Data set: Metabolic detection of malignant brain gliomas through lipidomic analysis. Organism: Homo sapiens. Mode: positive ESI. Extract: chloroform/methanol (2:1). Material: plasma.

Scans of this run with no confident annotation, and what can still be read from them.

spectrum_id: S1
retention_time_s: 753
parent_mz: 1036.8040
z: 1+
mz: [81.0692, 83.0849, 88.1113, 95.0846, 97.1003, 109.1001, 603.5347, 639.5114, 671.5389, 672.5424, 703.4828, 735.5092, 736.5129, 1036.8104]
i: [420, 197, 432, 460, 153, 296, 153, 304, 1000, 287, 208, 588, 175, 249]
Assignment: Fragments with one fitting formula: 88.1113 C5H14N+, 83.0849 C6H11+. No confident formula. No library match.

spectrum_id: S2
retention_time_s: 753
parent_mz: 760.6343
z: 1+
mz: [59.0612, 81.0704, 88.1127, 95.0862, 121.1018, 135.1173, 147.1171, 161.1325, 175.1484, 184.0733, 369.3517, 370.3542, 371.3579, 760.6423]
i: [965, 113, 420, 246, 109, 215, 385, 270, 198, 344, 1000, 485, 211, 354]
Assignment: Fragments with one fitting formula: 161.1325 C12H17+, 147.1171 C11H15+, 135.1173 C10H15+, 121.1018 C9H13+, 95.0862 C7H11+, 88.1127 C5H14N+, 81.0704 C6H9+, 59.0612 C2H7N2+. No confident formula. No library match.

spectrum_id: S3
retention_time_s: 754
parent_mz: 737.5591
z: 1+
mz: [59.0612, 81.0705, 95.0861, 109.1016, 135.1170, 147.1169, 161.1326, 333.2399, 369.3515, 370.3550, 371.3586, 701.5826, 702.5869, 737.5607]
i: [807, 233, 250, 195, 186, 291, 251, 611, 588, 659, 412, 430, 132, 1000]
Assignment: Neutral losses: HCl to 701.5826. Fragments with one fitting formula: 161.1326 C12H17+, 147.1169 C11H15+, 135.1170 C10H15+, 109.1016 C8H13+, 95.0861 C7H11+, 81.0705 C6H9+, 59.0612 C2H7N2+. No confident formula. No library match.

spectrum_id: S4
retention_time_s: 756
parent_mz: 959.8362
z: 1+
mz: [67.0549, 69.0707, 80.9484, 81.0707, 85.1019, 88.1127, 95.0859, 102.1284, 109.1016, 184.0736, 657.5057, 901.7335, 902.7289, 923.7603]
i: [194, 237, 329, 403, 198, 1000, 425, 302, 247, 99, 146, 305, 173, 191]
ann: ["C5H7+", "C5H9+", null, "C6H9+", "C6H13+", "C5H14N+", "C7H11+", "C6H16N+", "C8H13+", null, null, null, null, null]
Assignment: Ion formula probably C59H111N2O7+. This ion alone may not settle the call. (p = 0.64)

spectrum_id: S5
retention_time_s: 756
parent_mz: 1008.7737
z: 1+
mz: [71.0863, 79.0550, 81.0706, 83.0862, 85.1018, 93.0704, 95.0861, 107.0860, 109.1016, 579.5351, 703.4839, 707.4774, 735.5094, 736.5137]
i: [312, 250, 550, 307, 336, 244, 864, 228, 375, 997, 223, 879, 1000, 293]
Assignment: Fragments with one fitting formula: 109.1016 C8H13+, 107.0860 C8H11+, 95.0861 C7H11+, 93.0704 C7H9+, 85.1018 C6H13+, 83.0862 C6H11+, 81.0706 C6H9+, 79.0550 C6H7+, 71.0863 C5H11+. No confident formula. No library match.

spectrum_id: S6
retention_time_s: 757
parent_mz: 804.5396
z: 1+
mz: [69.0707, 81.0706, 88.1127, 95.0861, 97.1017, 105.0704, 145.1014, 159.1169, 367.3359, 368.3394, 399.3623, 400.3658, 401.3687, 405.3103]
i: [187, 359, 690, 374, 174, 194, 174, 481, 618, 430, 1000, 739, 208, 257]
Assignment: Ion formula probably C48H76NaO8+. The selected precursor is its M+1 isotope peak. (p = 0.65)

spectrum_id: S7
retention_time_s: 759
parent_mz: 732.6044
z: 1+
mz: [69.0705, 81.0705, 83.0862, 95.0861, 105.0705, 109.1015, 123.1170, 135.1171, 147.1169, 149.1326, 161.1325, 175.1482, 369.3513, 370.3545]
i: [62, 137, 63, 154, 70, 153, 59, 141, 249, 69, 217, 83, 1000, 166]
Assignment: Fragments with one fitting formula: 161.1325 C12H17+, 149.1326 C11H17+, 147.1169 C11H15+, 135.1171 C10H15+, 123.1170 C9H15+, 109.1015 C8H13+, 105.0705 C8H9+, 95.0861 C7H11+, 83.0862 C6H11+, 81.0705 C6H9+, 69.0705 C5H9+. No confident formula. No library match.

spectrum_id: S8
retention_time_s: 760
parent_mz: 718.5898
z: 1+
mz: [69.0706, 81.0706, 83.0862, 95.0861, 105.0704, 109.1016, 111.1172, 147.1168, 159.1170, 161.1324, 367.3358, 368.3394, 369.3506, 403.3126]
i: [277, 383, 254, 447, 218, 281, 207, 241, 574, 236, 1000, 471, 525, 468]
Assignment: Fragments with one fitting formula: 159.1170 C12H15+, 147.1168 C11H15+, 111.1172 C8H15+, 109.1016 C8H13+, 105.0704 C8H9+, 95.0861 C7H11+, 83.0862 C6H11+, 81.0706 C6H9+, 69.0706 C5H9+. No confident formula. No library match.

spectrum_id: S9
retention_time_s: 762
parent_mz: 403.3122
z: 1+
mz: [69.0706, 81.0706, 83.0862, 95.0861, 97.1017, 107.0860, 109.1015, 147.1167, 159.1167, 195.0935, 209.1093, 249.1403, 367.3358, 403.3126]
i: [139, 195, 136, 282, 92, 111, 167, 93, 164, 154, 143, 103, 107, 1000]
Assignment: Neutral losses: HCl to 367.3358. Fragments with one fitting formula: 147.1167 C11H15+, 109.1015 C8H13+, 107.0860 C8H11+, 97.1017 C7H13+, 95.0861 C7H11+, 83.0862 C6H11+, 81.0706 C6H9+, 69.0706 C5H9+. Formula candidates: C27H44Cl+ 0.09. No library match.

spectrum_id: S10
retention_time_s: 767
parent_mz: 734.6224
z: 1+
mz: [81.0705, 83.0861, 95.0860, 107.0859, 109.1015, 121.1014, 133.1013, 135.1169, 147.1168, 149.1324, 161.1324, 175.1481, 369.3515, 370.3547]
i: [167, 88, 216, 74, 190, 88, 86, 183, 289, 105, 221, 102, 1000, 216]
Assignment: Fragments with one fitting formula: 161.1324 C12H17+, 149.1324 C11H17+, 147.1168 C11H15+, 135.1169 C10H15+, 133.1013 C10H13+, 121.1014 C9H13+, 109.1015 C8H13+, 107.0859 C8H11+, 95.0860 C7H11+, 83.0861 C6H11+, 81.0705 C6H9+. Formula candidates: C52H80NO+ 0.12. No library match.

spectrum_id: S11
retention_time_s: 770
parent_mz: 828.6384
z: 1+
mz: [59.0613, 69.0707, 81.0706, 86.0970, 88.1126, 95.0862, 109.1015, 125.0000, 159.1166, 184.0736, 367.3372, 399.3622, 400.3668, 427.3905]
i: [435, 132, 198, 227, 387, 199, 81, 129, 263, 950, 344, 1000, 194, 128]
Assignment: Fragments with one fitting formula: 109.1015 C8H13+, 95.0862 C7H11+, 88.1126 C5H14N+, 86.0970 C5H12N+, 81.0706 C6H9+, 69.0707 C5H9+, 59.0613 C2H7N2+. No confident formula. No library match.

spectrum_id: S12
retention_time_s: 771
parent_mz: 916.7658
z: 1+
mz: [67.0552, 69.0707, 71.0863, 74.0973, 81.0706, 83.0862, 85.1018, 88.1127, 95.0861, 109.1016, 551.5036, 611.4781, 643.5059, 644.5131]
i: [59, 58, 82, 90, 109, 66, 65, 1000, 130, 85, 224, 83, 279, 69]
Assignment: Fragments with one fitting formula: 109.1016 C8H13+, 95.0861 C7H11+, 88.1127 C5H14N+, 85.1018 C6H13+, 83.0862 C6H11+, 81.0706 C6H9+, 74.0973 C4H12N+, 71.0863 C5H11+, 69.0707 C5H9+, 67.0552 C5H7+. No confident formula. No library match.

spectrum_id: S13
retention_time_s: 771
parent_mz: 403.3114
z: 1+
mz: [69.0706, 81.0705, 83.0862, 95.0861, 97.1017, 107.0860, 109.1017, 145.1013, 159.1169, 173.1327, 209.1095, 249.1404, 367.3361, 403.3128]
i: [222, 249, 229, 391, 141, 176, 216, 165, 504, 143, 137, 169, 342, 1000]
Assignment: Neutral losses: HCl to 367.3361. Fragments with one fitting formula: 173.1327 C13H17+, 159.1169 C12H15+, 145.1013 C11H13+, 109.1017 C8H13+, 107.0860 C8H11+, 97.1017 C7H13+, 95.0861 C7H11+, 83.0862 C6H11+, 81.0705 C6H9+, 69.0706 C5H9+. Formula candidates: C27H44Cl+ 0.09. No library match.

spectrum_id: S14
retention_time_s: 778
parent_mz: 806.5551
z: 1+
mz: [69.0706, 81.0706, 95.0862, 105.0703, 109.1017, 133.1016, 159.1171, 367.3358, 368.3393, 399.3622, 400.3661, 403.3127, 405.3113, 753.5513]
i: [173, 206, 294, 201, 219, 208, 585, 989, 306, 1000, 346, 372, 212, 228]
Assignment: Fragments with one fitting formula: 159.1171 C12H15+, 133.1016 C10H13+, 109.1017 C8H13+, 105.0703 C8H9+, 95.0862 C7H11+, 81.0706 C6H9+, 69.0706 C5H9+. No confident formula. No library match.

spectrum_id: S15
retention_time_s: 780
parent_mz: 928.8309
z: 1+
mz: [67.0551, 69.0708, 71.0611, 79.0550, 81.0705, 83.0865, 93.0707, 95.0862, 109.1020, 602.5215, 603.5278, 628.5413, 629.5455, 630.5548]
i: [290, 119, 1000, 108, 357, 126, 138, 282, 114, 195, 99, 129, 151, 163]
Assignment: Fragments with one fitting formula: 109.1020 C8H13+, 95.0862 C7H11+, 93.0707 C7H9+, 83.0865 C6H11+, 81.0705 C6H9+, 79.0550 C6H7+, 71.0611 C3H7N2+, 69.0708 C5H9+, 67.0551 C5H7+. No confident formula. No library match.

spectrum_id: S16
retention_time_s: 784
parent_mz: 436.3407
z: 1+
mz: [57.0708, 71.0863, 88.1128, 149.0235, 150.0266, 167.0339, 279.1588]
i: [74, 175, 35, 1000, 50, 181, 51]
ann: ["C4H9+", "C5H11+", null, "C8H5O3+", null, "C8H7O4+", "C16H23O4+ (loss of C10H23N)"]
Assignment: C26H46NO4+; most likely C26H42O4 as [M+NH4]+. No structure assigned. Class: Benzene and substituted derivatives. (p = 0.93).
Structure candidates for C26H42O4 [M+NH4]+, most likely first: Dinonyl phthalate, CCCCCCCCCOC(=O)c1ccccc1C(=O)OCCCCCCCCC, p=0.11; Octyl decyl phthalate, CCCCCCCCCCOC(=O)c1ccccc1C(=O)OCCCCCCCC, p=0.05; 1-O-heptyl 2-O-undecyl benzene-1,2-dicarboxylate, CCCCCCCCCCCOC(=O)c1ccccc1C(=O)OCCCCCCC, p=0.04; bis(2-ethylheptyl) benzene-1,2-dicarboxylate, CCCCCC(CC)COC(=O)c1ccccc1C(=O)OCC(CC)CCCCC, p=0.03; none of these, p=0.77

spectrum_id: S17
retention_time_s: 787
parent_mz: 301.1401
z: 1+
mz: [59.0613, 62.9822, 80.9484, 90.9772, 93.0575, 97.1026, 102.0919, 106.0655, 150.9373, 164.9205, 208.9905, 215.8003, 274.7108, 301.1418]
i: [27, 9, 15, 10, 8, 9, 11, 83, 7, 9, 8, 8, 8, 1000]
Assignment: Ion formula probably C16H22NaO4+. This scan alone may not settle the call.

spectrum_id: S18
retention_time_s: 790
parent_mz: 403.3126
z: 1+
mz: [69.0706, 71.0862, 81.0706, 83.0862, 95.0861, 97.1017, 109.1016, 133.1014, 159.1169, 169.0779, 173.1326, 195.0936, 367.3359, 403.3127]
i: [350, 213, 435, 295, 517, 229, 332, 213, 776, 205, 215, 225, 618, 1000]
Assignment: Neutral losses: HCl to 367.3359. Fragments with one fitting formula: 173.1326 C13H17+, 159.1169 C12H15+, 133.1014 C10H13+, 109.1016 C8H13+, 97.1017 C7H13+, 95.0861 C7H11+, 83.0862 C6H11+, 81.0706 C6H9+, 71.0862 C5H11+, 69.0706 C5H9+. Formula candidates: C27H44Cl+ 0.09. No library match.

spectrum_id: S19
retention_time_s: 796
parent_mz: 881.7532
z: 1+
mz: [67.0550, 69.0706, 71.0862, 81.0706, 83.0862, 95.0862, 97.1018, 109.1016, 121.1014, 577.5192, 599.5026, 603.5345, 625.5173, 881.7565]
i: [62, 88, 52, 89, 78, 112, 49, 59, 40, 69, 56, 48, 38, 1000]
ann: ["C5H7+", "C5H9+", "C5H11+", "C6H9+", "C6H11+", "C7H11+", "C7H13+", "C8H13+", "C9H13+", null, null, null, "C39H70NaO4+", "C55H102NaO6+ precursor"]
Assignment: C55H102NaO6+; most likely C55H102O6 as [M+Na]+. No structure assigned. Class: Glycerolipids. (p = 0.88)

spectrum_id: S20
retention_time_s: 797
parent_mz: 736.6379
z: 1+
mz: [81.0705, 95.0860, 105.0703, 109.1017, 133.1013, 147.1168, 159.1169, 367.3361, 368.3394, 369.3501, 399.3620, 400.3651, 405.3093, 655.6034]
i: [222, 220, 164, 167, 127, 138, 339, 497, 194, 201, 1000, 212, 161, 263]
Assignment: Fragments with one fitting formula: 159.1169 C12H15+, 147.1168 C11H15+, 133.1013 C10H13+, 109.1017 C8H13+, 105.0703 C8H9+, 95.0860 C7H11+, 81.0705 C6H9+. No confident formula. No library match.

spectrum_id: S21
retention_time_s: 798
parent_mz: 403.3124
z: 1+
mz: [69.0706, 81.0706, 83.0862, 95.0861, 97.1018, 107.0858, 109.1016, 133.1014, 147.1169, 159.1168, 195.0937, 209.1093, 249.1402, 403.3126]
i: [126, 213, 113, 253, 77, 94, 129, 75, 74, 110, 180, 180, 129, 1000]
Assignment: Fragments with one fitting formula: 159.1168 C12H15+, 147.1169 C11H15+, 133.1014 C10H13+, 109.1016 C8H13+, 107.0858 C8H11+, 97.1018 C7H13+, 95.0861 C7H11+, 83.0862 C6H11+, 81.0706 C6H9+, 69.0706 C5H9+. Formula candidates: C28H39N2+ 0.09. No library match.

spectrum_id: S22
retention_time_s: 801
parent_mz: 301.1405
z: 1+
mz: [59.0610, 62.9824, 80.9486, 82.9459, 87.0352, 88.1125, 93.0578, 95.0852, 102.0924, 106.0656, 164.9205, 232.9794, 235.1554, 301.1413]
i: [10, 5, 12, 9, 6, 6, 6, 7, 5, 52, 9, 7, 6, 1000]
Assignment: Ion formula probably C16H22NaO4+. This scan alone may not settle the call.

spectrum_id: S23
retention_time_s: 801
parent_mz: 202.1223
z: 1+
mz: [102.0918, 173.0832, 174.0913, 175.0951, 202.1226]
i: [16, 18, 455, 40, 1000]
ann: [null, null, "C11H12NO+ (loss of C2H4)", null, "C13H16NO+ precursor"]
Assignment: [M+H]+ of C13H15NO; best candidate, uncertain: 6-ethoxy-2,4-dimethylquinoline, CCOc1ccc2nc(C)cc(C)c2c1. (p = 0.66).
Structure candidates for C13H15NO [M+H]+, most likely first: 6-ethoxy-2,4-dimethylquinoline, CCOc1ccc2nc(C)cc(C)c2c1, p=0.66; none of these, p=0.34

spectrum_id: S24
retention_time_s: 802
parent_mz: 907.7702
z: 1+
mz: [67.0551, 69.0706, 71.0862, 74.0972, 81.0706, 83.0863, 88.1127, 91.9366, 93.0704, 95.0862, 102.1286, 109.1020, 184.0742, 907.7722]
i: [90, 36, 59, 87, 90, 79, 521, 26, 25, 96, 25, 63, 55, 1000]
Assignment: Ion formula probably C57H104NaO6+.

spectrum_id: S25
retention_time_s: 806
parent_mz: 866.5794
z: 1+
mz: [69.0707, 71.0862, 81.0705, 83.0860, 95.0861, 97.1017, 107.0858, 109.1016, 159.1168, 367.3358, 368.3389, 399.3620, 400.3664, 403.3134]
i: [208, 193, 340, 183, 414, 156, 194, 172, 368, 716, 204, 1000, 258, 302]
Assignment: Fragments with one fitting formula: 159.1168 C12H15+, 109.1016 C8H13+, 107.0858 C8H11+, 97.1017 C7H13+, 95.0861 C7H11+, 83.0860 C6H11+, 81.0705 C6H9+, 71.0862 C5H11+, 69.0707 C5H9+. No confident formula. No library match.

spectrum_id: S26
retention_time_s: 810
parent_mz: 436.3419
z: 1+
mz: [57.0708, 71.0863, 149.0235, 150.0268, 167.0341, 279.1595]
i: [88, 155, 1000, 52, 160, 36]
ann: ["C4H9+", "C5H11+", "C8H5O3+", null, "C8H7O4+", null]
Assignment: C26H46NO4+; most likely C26H42O4 as [M+NH4]+. No structure assigned. Class: Benzene and substituted derivatives. (p = 0.92).
Structure candidates for C26H42O4 [M+NH4]+, most likely first: Dinonyl phthalate, CCCCCCCCCOC(=O)c1ccccc1C(=O)OCCCCCCCCC, p=0.11; Octyl decyl phthalate, CCCCCCCCCCOC(=O)c1ccccc1C(=O)OCCCCCCCC, p=0.05; 1-O-heptyl 2-O-undecyl benzene-1,2-dicarboxylate, CCCCCCCCCCCOC(=O)c1ccccc1C(=O)OCCCCCCC, p=0.04; bis(2-ethylheptyl) benzene-1,2-dicarboxylate, CCCCCC(CC)COC(=O)c1ccccc1C(=O)OCC(CC)CCCCC, p=0.03; none of these, p=0.77

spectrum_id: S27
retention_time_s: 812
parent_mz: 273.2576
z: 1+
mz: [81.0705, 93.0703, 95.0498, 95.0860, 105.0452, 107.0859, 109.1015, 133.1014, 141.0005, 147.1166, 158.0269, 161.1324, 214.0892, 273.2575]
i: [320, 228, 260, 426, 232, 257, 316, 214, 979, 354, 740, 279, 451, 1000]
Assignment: Fragments with one fitting formula: 161.1324 C12H17+, 133.1014 C10H13+, 109.1015 C8H13+, 107.0859 C8H11+, 95.0860 C7H11+, 93.0703 C7H9+, 81.0705 C6H9+. No confident formula. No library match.

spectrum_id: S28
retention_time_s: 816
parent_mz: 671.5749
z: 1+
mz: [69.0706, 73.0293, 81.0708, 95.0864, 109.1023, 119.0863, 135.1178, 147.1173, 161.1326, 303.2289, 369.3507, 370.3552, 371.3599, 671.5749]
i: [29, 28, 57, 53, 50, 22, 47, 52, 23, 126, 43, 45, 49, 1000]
ann: ["C5H9+", "C3H5O2+", "C6H9+", "C7H11+", "C8H13+", "C9H11+", "C10H15+", "C11H15+", "C12H17+", "C18H32NaO2+", null, null, null, "C45H76NaO2+ precursor"]
Assignment: Tentatively the lipid CE 18:2 (C45H76O2, [M+Na]+). (p = 0.51)

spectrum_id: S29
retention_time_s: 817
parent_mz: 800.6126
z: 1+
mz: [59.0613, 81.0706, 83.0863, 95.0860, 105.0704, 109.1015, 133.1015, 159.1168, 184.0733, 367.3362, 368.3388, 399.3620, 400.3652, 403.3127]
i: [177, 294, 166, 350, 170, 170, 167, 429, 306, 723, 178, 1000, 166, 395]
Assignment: Fragments with one fitting formula: 159.1168 C12H15+, 133.1015 C10H13+, 109.1015 C8H13+, 105.0704 C8H9+, 95.0860 C7H11+, 83.0863 C6H11+, 81.0706 C6H9+, 59.0613 C2H7N2+. No confident formula. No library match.
